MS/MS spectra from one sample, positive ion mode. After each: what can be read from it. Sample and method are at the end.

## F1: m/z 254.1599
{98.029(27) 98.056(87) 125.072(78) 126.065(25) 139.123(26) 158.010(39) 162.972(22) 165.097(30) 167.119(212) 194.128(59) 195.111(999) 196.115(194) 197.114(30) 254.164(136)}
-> [M+H]+ of C11H19N5O2; a weak lead is Verpacamide A, NC(N)=NCCCC1NC(=O)C2CCCN2C1=O or something close to it. This scan alone may not settle the call. RT 0.5 min.
Fragment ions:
- 195.111 C10H15N2O2+ loss of CH5N3
- 194.128 C10H16N3O+ loss of CH4N2O
Chance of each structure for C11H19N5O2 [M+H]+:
- Verpacamide A, NC(N)=NCCCC1NC(=O)C2CCCN2C1=O 0.57
- not listed 0.43

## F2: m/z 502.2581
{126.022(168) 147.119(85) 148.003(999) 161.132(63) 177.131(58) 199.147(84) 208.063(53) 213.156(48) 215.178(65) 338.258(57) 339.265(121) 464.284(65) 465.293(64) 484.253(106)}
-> Ion formula probably C26H41NNaO5S+. This ion alone may not settle the call. RT 4.1 min.
Fragment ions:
- 208.063 C7H14NO4S+
- 199.147 C15H19+
- 177.131 C9H21OS+
- 161.132 C12H17+
- 147.119 C8H19S+
- 126.022 C2H8NO3S+

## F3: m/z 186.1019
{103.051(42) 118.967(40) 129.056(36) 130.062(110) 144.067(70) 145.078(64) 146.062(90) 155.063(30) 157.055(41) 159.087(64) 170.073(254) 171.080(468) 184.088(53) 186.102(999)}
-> Ion formula probably C11H12N3+. The call may need more than this one scan. RT 3.7 min.

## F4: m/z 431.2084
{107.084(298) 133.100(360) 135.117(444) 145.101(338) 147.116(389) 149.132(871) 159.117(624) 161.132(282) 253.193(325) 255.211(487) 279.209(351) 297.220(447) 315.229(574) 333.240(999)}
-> Likely formula C21H34O7S ([M+H]+, ion C21H35O7S+). RT 4.0 min.
Fragment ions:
- 333.240 C21H33O3+ loss of H2O4S
- 253.193 C19H25+ loss of C2H10O7S
- 161.132 C12H17+
- 159.117 C12H15+
- 149.132 C11H17+
- 147.116 C11H15+
- 145.101 C11H13+
- 135.117 C10H15+
- 133.100 C10H13+

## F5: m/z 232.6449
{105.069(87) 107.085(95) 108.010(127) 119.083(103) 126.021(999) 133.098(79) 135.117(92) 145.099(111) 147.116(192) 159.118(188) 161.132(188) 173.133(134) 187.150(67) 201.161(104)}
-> No confident formula. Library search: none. RT 4.5 min.

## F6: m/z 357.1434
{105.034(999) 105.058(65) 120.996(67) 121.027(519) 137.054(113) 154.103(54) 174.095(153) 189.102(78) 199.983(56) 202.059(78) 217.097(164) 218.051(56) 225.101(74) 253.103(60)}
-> Likely formula C19H20N2O5 ([M+H]+, ion C19H21N2O5+). RT 3.5 min.
Fragment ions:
- 225.101 C14H13N2O+ loss of C5H8O4
- 217.097 C12H13N2O2+ loss of C7H8O3
- 189.102 C11H13N2O+ loss of C8H8O4
- 137.054 C3H9N2O4+
- 121.027 C7H5O2+
- 105.034 C7H5O+

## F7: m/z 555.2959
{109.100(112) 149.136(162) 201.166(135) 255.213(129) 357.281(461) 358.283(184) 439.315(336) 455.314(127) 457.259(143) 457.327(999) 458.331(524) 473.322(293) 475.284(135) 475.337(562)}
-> Ion formula probably C27H48NaO8S+. RT 5.0 min.
Fragment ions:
- 475.337 C27H48NaO5+ loss of SO3
- 475.284 C26H44NaO4S+ loss of CH4O4
- 473.322 C27H46NaO5+ loss of H2O3S
- 457.327 C27H46NaO4+ loss of H2O4S
- 357.281 C21H41O2S+ loss of C6H7NaO6
- 255.213 C16H31S+
- 201.166 C12H25S+
- 109.100 C8H13+

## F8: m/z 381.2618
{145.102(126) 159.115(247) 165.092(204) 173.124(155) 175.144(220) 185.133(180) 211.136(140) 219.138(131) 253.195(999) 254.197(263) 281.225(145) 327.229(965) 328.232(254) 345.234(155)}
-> Likely formula C22H36O5 ([M+H]+, ion C22H37O5+). RT 4.7 min.
Fragment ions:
- 327.229 C22H31O2+ loss of 3 H2O
- 281.225 C21H29+ loss of CH8O5
- 253.195 C19H25+ loss of C3H12O5
- 219.138 C14H19O2+ loss of C8H18O3
- 185.133 C14H17+ loss of C8H20O5
- 159.115 C12H15+
Chance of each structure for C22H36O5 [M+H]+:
- Bisnorcholic acid, CC(C(=O)O)C1CCC2C3C(O)CC4CC(O)CCC4(C)C3CC(O)C12C 0.15
- Dinorhyocholic acid, CC(C(=O)O)C1CCC2C3C(O)C(O)C4CC(O)CCC4(C)C3CCC12C 0.11
- Dinoravicholic acid, CC(C(=O)O)C1C(O)CC2C3C(O)CC4CC(O)CCC4(C)C3CCC21C 0.10
- not listed 0.64

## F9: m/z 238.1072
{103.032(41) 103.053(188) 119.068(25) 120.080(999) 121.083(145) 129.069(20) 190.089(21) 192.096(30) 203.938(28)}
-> Likely formula C12H15NO4 ([M+H]+, ion C12H16NO4+). This scan alone may not settle the call. RT 3.1 min.
Fragment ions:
- 120.080 C8H10N+ loss of C4H6O4
- 103.053 C8H7+ loss of C4H9NO4
Chance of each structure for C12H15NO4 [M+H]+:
- N-lactoyl-phenylalanine, CC(O)C(=O)NC(Cc1ccccc1)C(=O)O 0.19
- not listed 0.81

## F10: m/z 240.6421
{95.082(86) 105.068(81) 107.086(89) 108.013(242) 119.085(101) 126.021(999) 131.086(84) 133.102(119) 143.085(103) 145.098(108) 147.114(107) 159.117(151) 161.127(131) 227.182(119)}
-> No confident formula. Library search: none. RT 4.3 min.

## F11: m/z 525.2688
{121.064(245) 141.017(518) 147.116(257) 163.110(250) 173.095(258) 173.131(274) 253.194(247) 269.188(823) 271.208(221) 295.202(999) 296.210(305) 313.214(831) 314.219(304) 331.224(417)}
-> Ion formula probably C27H41O10+. RT 4.0 min.
Fragment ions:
- 331.224 C21H31O3+ loss of C6H10O7
- 313.214 C21H29O2+
- 295.202 C21H27O+
- 269.188 C19H25O+
- 253.194 C19H25+
- 173.131 C13H17+
- 173.095 C12H13O+
- 163.110 C11H15O+
- 147.116 C11H15+
- 141.017 C6H5O4+
- 121.064 C8H9O+

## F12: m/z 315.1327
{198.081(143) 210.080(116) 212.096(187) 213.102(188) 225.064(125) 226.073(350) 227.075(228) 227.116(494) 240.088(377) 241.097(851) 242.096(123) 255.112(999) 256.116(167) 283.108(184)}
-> Likely formula C17H18N2O4 ([M+H]+, ion C17H19N2O4+). RT 4.2 min.
Fragment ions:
- 283.108 C16H15N2O3+ loss of CH4O
- 255.112 C15H15N2O2+ loss of C2H4O2
- 241.097 C14H13N2O2+ loss of C3H6O2
- 227.116 C14H15N2O+ loss of C3H4O3
- 225.064 C13H9N2O2+ loss of C4H10O2
- 213.102 C13H13N2O+ loss of C4H6O3

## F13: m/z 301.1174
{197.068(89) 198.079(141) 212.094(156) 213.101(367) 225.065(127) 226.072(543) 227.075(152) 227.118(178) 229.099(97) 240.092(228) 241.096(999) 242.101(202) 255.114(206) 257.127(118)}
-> Likely formula C16H16N2O4 ([M+H]+, ion C16H17N2O4+). RT 3.7 min.
Fragment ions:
- 257.127 C15H17N2O2+ loss of CO2
- 241.096 C14H13N2O2+ loss of C2H4O2
- 227.118 C14H15N2O+ loss of C2H2O3
- 225.065 C13H9N2O2+ loss of C3H8O2
- 213.101 C13H13N2O+ loss of C3H4O3

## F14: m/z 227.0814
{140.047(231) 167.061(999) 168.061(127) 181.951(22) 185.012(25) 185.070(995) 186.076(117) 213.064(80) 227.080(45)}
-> Composition C13H11N2O2+; not identified further. This scan alone may not settle the call. RT 3.5 min.

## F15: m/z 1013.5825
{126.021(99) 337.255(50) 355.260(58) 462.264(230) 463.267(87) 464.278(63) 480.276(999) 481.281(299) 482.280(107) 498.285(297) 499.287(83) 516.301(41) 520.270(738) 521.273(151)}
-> Ion formula probably C52H89N2O13S2+. This ion alone may not settle the call. RT 4.3 min.

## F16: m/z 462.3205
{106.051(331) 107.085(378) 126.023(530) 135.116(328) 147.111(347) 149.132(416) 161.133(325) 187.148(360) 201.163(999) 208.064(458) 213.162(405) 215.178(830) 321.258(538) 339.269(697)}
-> Likely formula C27H45NO6 ([M+H-H2O]+, ion C27H44NO5+). RT 4.9 min.
Fragment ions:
- 339.269 C24H35O+ loss of C3H9NO4
- 321.258 C24H33+ loss of C3H11NO5
- 215.178 C16H23+
- 213.162 C16H21+
- 201.163 C15H21+
- 187.148 C14H19+
- 161.133 C12H17+
- 149.132 C11H17+
- 135.116 C10H15+
- 107.085 C8H11+
Chance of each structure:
- Ser-DCA, CC(CCC(=O)NC(CO)C(=O)O)C1CCC2C3CCC4CC(O)CCC4(C)C3CC(O)C12C as [M+H-H2O]+ 0.26
- CC(CCC(=O)NC(CO)C(=O)O)C1CCC2C3CC=C4CC(O)CCC4(C)C3CCC12C as [M+H]+ 0.04
- CC(CCC(=O)OCC(N)C(=O)O)C1CCC2C3C(O)CC4CC(O)CCC4(C)C3CCC12C as [M+H-H2O]+ 0.03
- not listed 0.67

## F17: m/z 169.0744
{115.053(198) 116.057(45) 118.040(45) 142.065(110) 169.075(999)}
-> Tentatively Norharman, c1ccc2c(c1)[nH]c1cnccc12 (C11H8N2, [M+H]+). RT 2.6 min.
Fragment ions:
- 169.075 C11H9N2+ precursor
- 142.065 C10H8N+ loss of HCN
- 115.053 C9H7+ loss of C2H2N2
Chance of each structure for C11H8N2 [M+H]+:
- Norharman, c1ccc2c(c1)[nH]c1cnccc12 0.52
- 5-Carboline, c1ccc2c(c1)[nH]c1ccncc12 0.04
- not listed 0.44

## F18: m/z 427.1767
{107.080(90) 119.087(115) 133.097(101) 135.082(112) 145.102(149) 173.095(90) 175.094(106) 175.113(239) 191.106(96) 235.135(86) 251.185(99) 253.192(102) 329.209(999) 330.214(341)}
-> Small ions: 145.102 C11H13+, 107.080 C3H11N2O2+. No confident formula. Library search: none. RT 4.2 min.

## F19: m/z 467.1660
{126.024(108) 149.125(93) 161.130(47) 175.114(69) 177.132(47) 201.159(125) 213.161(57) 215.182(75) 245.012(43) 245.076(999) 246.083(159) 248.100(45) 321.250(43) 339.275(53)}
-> Ion formula probably C24H28NaO8+. RT 4.9 min.
Fragment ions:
- 245.076 C12H14NaO4+

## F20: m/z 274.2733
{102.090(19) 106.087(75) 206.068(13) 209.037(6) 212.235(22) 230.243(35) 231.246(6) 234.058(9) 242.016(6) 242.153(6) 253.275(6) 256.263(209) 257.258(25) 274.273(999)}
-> Likely formula C16H35NO2 ([M+H]+, ion C16H36NO2+). This scan alone may not settle the call. RT 4.8 min.
Fragment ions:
- 274.273 C16H36NO2+ precursor
- 256.263 C16H34NO+ loss of H2O
- 212.235 C14H30N+ loss of C2H6O2
- 106.087 C4H12NO2+ loss of C12H24
- 102.090 C5H12NO+ loss of C11H24O

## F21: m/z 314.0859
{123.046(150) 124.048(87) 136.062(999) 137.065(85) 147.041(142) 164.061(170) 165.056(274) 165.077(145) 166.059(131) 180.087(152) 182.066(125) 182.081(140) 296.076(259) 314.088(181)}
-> Tentatively Toyocamycin, N#Cc1cn(C2OC(CO)C(O)C2O)c2ncnc(N)c12 (C12H13N5O4, [M+Na]+). RT 0.4 min.
Fragment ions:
- 314.088 C12H13N5NaO4+ precursor
- 296.076 C12H11N5NaO3+ loss of H2O
- 182.081 C9H12NO3+ loss of C3HN4NaO
- 182.066 C6H8N5O2+ loss of C6H5NaO2
- 180.087 C7H10N5O+ loss of C5H3NaO3
- 165.077 C7H9N4O+ loss of C5H4NNaO3
- 147.041 C7H8NaO2+ loss of C5H5N5O2
- 136.062 C5H6N5+ loss of C7H7NaO4
- 124.048 C3H7N3NaO+ loss of C9H6N2O3
Chance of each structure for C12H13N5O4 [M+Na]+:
- Toyocamycin, N#Cc1cn(C2OC(CO)C(O)C2O)c2ncnc(N)c12 0.58
- 1,N(6)-ethenoadenosine, OCC1OC(n2cnc3c2ncn2ccnc32)C(O)C1O 0.10
- not listed 0.32

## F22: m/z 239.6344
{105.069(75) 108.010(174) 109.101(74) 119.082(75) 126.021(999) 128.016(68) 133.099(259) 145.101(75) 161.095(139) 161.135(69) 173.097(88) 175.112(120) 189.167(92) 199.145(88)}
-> No confident formula. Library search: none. RT 4.9 min.

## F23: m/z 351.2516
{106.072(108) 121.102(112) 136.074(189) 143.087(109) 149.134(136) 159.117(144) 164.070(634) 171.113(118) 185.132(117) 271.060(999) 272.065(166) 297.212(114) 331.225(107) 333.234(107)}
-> Likely formula C21H34O4 ([M+H]+, ion C21H35O4+). Much of the strong signal is not assigned to this ion. RT 4.0 min.

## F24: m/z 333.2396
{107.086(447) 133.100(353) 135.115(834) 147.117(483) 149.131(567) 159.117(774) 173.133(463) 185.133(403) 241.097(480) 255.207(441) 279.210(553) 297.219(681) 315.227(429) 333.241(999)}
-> Ion formula probably C21H33O3+. This scan alone may not settle the call. RT 3.8 min.

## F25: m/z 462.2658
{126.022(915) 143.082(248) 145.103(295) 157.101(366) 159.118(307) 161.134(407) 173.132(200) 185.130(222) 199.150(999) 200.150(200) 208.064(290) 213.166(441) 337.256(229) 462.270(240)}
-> Ion formula probably C26H40NO4S+. RT 3.7 min.
Fragment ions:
- 462.270 C26H40NO4S+ precursor
- 337.256 C21H37OS+ loss of C5H3NO3
- 213.166 C13H25S+
- 208.064 C7H14NO4S+
- 199.150 C12H23S+
- 173.132 C13H17+
- 161.134 C9H21S+
- 157.101 C12H13+
- 145.103 C8H17S+
- 126.022 C2H8NO3S+

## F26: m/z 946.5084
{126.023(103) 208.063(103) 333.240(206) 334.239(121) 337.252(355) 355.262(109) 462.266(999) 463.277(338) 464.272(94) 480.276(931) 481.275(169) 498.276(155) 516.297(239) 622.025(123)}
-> Ion formula probably C47H77O19+. The selected precursor is its M+1 isotope peak. RT 4.0 min.

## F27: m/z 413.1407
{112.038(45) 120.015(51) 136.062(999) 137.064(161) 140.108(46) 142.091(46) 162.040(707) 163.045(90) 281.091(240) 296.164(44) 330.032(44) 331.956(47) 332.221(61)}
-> [M+H]+ of C15H20N6O8, probably N6-Threonylcarbamoyladenosine, CC(O)C(NC(=O)Nc1ncnc2c1ncn2C1OC(CO)C(O)C1O)C(=O)O. RT 2.4 min.
Fragment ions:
- 136.062 C5H6N5+ protonated adenine
- 112.038 C5H6NO2+
Chance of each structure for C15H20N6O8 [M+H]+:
- N6-Threonylcarbamoyladenosine, CC(O)C(NC(=O)Nc1ncnc2c1ncn2C1OC(CO)C(O)C1O)C(=O)O 0.73
- not listed 0.27

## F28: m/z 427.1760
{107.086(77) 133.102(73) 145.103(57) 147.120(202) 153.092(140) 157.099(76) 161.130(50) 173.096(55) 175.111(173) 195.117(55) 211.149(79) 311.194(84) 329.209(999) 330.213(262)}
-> Likely formula C21H30O7S ([M+H]+, ion C21H31O7S+). Likely class: Steroids and steroid derivatives. RT 3.4 min.
Fragment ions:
- 329.209 C21H29O3+ loss of H2O4S
- 211.149 C13H23S+
- 195.117 C15H15+
- 175.111 C12H15O+
- 173.096 C12H13O+
- 157.099 C12H13+
- 147.120 C8H19S+
- 145.103 C8H17S+
- 133.102 C10H13+
- 107.086 C8H11+

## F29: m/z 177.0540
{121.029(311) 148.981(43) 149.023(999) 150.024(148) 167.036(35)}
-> Tentatively Monoethyl phthalate, CCOC(=O)c1ccccc1C(=O)O (C10H10O4, [M+H-H2O]+). RT 4.9 min.
Fragment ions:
- 149.023 C8H5O3+ loss of C2H4
- 121.029 C7H5O2+ loss of C3H4O
Chance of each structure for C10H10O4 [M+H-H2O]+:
- Monoethyl phthalate, CCOC(=O)c1ccccc1C(=O)O 0.60
- not listed 0.40

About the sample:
Source given for the study: animalia
Mass spectrometer: maXis
Preparation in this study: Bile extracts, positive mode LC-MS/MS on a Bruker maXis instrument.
Method: positive mode LC-MS/MS, maXis
Material: bile
Data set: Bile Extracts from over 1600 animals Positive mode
